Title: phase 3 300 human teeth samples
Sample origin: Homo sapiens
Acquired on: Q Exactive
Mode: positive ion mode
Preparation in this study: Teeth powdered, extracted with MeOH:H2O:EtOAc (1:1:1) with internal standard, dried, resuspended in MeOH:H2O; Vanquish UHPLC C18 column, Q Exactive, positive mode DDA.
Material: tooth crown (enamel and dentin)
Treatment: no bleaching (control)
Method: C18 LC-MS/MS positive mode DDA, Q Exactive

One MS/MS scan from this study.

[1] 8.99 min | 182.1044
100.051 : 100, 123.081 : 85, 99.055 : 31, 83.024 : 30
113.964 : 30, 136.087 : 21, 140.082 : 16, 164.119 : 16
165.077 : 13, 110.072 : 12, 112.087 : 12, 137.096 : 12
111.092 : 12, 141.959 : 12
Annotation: Best ion formula, uncertain: C7H12N5O+. Estimated probability 0.79.
Fragment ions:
  83.024: C3H3N2O+ loss of C4H9N3
  99.055: C4H7N2O+ loss of C3H5N3
  100.051: C3H6N3O+ loss of C4H6N2
  110.072: C5H8N3+ loss of C2H4N2O
  111.092: C6H11N2+ loss of CHN3O
  112.087: C5H10N3+ loss of C2H2N2O
  140.082: C6H10N3O+ loss of CH2N2
  165.077: C7H9N4O+ loss of NH3
